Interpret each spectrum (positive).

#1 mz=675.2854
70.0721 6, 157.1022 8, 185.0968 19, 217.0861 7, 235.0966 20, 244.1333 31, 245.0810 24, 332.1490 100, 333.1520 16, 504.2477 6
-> Likely formula C27H42N6O14 ([M+H]+, ion C27H43N6O14+). A better scan would help confirm this. Observed at 2.6 min.
Peak assignments: m/z 244.1333 C15H18NO2+ | m/z 217.0861 C13H13O3+ | m/z 185.0968 C13H13O+ | m/z 157.1022 C12H13+

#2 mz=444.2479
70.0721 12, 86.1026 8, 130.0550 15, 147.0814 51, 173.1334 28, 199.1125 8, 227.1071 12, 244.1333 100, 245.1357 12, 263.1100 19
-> Likely formula C19H33N5O7 ([M+H]+, ion C19H34N5O7+). A better scan would help confirm this. Observed at 2.6 min.
Chance of each structure for C19H33N5O7 [M+H]+: CCC(C)C(NC(=O)C(N)CO)C(=O)N1CCCC1C(=O)NC(CCC(N)=O)C(=O)O (in silico): 10% | CC(C)CC(NC(=O)C(N)CO)C(=O)N1CCCC1C(=O)NC(CCC(N)=O)C(=O)O (in silico): 5% | not listed: 85%
Peak assignments: m/z 244.1333 C15H18NO2+ | m/z 227.1071 C15H15O2+ | m/z 199.1125 C14H15O+ | m/z 173.1334 C13H17+ | m/z 147.0814 C10H11O+

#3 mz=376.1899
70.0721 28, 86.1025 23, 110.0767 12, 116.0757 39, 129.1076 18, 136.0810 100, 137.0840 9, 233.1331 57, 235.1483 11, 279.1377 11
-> Composition C19H26N3O5+; not identified further. Much of the strong signal is not assigned to this ion. Observed at 2.6 min.

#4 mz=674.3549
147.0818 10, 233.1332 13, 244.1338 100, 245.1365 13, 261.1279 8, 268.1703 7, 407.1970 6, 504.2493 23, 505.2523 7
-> Tentatively CC(N)C(=O)NC(C(=O)N1CCCC1C(=O)NC(Cc1ccc(O)cc1)C(=O)N1CCCC1C(=O)NC(CCC(N)=O)C(=O)O)C(C)C or a related isomer (C32H47N7O9, [M+H]+). Observed at 2.7 min.
Chance of each structure for C32H47N7O9 [M+H]+: CC(N)C(=O)NC(C(=O)N1CCCC1C(=O)NC(Cc1ccc(O)cc1)C(=O)N1CCCC1C(=O)NC(CCC(N)=O)C(=O)O)C(C)C: 51% | not listed: 49%
Peak assignments: m/z 261.1279 C19H17O+ | m/z 244.1338 C15H18NO2+ | m/z 233.1332 C18H17+ | m/z 147.0818 C10H11O+

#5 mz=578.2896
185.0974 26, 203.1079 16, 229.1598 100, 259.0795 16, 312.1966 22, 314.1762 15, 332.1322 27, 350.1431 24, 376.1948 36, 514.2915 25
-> Likely formula C24H43N5O9S ([M+H]+, ion C24H44N5O9S+). A better scan would help confirm this. Observed at 2.8 min.
Peak assignments: m/z 350.1431 C14H24NO9+ | m/z 332.1322 C14H22NO8+ | m/z 229.1598 C16H21O+ | m/z 203.1079 C13H15O2+ | m/z 185.0974 C13H13O+

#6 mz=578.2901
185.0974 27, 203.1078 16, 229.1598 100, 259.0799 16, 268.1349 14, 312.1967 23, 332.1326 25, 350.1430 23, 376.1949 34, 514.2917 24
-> Likely formula C24H43N5O9S ([M+H]+, ion C24H44N5O9S+). A better scan would help confirm this. Observed at 2.8 min.
Peak assignments: m/z 350.1430 C14H24NO9+ | m/z 332.1326 C14H22NO8+ | m/z 229.1598 C16H21O+ | m/z 203.1078 C13H15O2+ | m/z 185.0974 C13H13O+

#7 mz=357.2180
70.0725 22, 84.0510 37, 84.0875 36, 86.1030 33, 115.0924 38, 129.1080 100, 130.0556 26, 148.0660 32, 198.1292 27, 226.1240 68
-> Best ion formula, uncertain: C16H29N4O5+. The call may need more than this one scan. Much of the strong signal is not assigned to this ion. Observed at 2.8 min.

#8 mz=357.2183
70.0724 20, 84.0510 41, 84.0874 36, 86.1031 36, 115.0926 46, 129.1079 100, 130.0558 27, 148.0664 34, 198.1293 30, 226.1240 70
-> Best ion formula, uncertain: C16H29N4O5+. The call may need more than this one scan. Much of the strong signal is not assigned to this ion. Observed at 2.8 min.

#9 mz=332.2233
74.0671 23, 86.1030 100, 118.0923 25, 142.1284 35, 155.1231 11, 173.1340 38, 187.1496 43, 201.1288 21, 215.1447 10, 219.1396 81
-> Best ion formula, uncertain: C15H30N3O5+. Much of the strong signal is not assigned to this ion. Observed at 2.9 min.

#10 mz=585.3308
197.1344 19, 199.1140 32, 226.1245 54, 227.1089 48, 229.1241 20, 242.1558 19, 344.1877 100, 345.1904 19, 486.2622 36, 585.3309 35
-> Best ion formula, uncertain: C26H45N6O9+. A better scan would help confirm this. Observed at 2.9 min.
Peak assignments: m/z 585.3309 precursor | m/z 344.1877 C20H26NO4+ | m/z 242.1558 C16H20NO+ | m/z 226.1245 C15H16NO+

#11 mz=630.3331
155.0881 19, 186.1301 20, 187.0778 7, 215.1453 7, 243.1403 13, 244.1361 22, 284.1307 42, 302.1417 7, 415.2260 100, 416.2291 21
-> Likely formula C30H43N7O8 ([M+H]+, ion C30H44N7O8+). Likely class: Polypeptides. A better scan would help confirm this. Observed at 3.0 min.
Chance of each structure for C30H43N7O8 [M+H]+: NCCCCC(NC(=O)C1CCC(=O)N1)C(=O)NC(Cc1ccccc1)C(=O)N1CCCC1C(=O)NC(CCC(N)=O)C(=O)O (in silico): 18% | not listed: 82%
Peak assignments: m/z 215.1453 C15H19O+

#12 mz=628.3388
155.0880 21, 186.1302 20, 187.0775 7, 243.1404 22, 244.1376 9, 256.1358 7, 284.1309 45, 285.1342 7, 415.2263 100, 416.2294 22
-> Likely formula C27H45N7O10 ([M+H]+, ion C27H46N7O10+). A better scan would help confirm this. Observed at 3.0 min.

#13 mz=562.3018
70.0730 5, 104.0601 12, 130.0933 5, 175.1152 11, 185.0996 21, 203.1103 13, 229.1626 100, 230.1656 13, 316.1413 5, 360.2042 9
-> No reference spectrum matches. Formula candidates: C25H49NNaO9S+, score 0.10. Observed at 3.1 min.

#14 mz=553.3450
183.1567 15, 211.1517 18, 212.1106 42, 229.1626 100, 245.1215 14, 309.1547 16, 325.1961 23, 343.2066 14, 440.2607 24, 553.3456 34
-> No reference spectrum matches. Formula candidates: C28H49N4O5S+, score 0.16. Observed at 3.1 min.

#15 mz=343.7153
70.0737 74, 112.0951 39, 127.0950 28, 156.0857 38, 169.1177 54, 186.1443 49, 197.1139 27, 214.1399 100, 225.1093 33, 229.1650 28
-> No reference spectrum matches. No formula scored well. Observed at 3.3 min.

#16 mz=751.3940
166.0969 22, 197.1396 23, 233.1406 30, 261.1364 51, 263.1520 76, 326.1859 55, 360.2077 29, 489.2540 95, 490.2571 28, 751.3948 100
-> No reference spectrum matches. No formula scored well. Observed at 3.4 min.

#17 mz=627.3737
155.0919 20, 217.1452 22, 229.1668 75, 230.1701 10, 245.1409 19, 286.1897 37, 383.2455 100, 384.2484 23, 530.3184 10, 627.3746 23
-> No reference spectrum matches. No formula scored well. Observed at 3.5 min.

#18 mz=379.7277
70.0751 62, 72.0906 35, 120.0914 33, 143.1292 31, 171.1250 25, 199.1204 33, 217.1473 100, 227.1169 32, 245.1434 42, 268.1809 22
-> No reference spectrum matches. No formula scored well. Observed at 3.5 min.

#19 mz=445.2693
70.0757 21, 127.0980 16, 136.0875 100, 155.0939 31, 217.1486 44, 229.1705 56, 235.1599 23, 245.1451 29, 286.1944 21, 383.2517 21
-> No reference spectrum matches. No formula scored well. Observed at 3.8 min.

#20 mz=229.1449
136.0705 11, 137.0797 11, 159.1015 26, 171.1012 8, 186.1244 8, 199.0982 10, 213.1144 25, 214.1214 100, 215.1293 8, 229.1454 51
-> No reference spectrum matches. Formula candidates: C12H21O4+, score 0.61; C13H17N4+, score 0.10. The first would be C12H20O4 as [M+H]+. Under C12H21O4+: fragments: 215.1293 C11H19O4+, 213.1144 C11H17O4+, 199.0982 C10H15O4+, 171.1012 C9H15O3+, 159.1015 C8H15O3+, 137.0797 C5H13O4+. Observed at 4.4 min.

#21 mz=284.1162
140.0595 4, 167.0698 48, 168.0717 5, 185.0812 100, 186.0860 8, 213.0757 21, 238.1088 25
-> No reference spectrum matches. Formula candidates: C13H18NO6+, score 0.24. Losses from the precursor: CH2O2 to 238.1088. Observed at 4.6 min.

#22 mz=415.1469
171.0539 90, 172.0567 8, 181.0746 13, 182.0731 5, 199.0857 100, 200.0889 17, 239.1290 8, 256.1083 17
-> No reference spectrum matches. Formula candidates: C16H23N4O9+, score 0.18. Observed at 4.7 min.

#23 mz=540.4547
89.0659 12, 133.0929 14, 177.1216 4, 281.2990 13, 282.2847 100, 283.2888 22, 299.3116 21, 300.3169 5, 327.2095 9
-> Best ion formula, uncertain: C28H62NO8+. Much of the strong signal is not assigned to this ion. Observed at 6.9 min.

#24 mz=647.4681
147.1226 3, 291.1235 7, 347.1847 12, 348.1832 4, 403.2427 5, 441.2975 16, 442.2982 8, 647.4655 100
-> Best ion formula, uncertain: C42H64O3P+. A better scan would help confirm this. Observed at 7.0 min.

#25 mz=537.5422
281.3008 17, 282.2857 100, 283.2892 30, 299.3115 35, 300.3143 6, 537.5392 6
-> Best ion formula, uncertain: C34H69N2O2+. A better scan would help confirm this. Much of the strong signal is not assigned to this ion. Observed at 7.0 min.

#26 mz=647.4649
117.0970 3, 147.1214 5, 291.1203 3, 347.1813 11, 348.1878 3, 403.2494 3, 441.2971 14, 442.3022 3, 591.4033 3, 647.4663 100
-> Best ion formula, uncertain: C42H64O3P+. A better scan would help confirm this. Observed at 7.1 min.

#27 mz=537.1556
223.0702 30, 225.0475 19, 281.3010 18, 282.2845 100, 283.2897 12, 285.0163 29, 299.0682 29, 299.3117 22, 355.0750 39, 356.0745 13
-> Reads as siloxane background ion. A better scan would help confirm this. Observed at 7.1 min.

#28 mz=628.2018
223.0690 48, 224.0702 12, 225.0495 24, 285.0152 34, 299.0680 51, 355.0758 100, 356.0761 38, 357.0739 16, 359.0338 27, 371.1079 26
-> Reads as siloxane background ion. A better scan would help confirm this. Observed at 7.4 min.

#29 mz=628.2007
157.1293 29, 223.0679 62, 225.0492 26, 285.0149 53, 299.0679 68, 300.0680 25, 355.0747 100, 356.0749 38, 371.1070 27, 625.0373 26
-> Reads as siloxane background ion. A better scan would help confirm this. Observed at 7.6 min.

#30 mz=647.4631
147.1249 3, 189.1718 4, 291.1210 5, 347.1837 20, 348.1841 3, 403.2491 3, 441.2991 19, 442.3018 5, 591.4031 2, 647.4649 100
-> Best ion formula, uncertain: C42H64O3P+. A better scan would help confirm this. Observed at 7.7 min.

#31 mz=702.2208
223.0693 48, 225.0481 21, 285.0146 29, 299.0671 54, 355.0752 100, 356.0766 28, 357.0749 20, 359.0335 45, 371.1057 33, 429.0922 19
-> Reads as siloxane background ion. Observed at 7.8 min.

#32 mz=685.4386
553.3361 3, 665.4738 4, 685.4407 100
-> Best ion formula, uncertain: C42H63NaO4P+. This ion alone may not settle the call. Observed at 8.2 min.

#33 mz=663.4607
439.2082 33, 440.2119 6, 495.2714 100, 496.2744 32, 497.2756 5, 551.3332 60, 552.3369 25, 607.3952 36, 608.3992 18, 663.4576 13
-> Likely Tris(2,4-di-tert-butylphenyl)phosphate, CC(C)(C)c1ccc(OP(=O)(Oc2ccc(C(C)(C)C)cc2C(C)(C)C)Oc2ccc(C(C)(C)C)cc2C(C)(C)C)c(C(C)(C)C)c1 (C42H63O4P, [M+H]+). Likely class: Organic phosphoric acids and derivatives. Observed at 8.2 min.
Chance of each structure for C42H63O4P [M+H]+: Tris(2,4-di-tert-butylphenyl)phosphate, CC(C)(C)c1ccc(OP(=O)(Oc2ccc(C(C)(C)C)cc2C(C)(C)C)Oc2ccc(C(C)(C)C)cc2C(C)(C)C)c(C(C)(C)C)c1: 84% | not listed: 16%
Peak assignments: m/z 663.4576 precursor | m/z 607.3952 C38H56O4P+ | m/z 551.3332 C34H48O4P+ | m/z 495.2714 C30H40O4P+ | m/z 439.2082 C26H32O4P+

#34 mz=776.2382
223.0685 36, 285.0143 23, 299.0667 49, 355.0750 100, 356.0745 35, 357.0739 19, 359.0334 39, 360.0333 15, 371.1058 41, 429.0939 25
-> Reads as siloxane background ion. Observed at 8.3 min.

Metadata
Species: Staphylococcus aureus
MS platform: maXis
Preparation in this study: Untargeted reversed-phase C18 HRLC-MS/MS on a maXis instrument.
Method: RP-C18 untargeted LC-MS/MS, maXis
Medium: RPMI
Study: UCSD U01 iARM Set01 COM01 RPMI Metabolomics Untargeted RP-C18
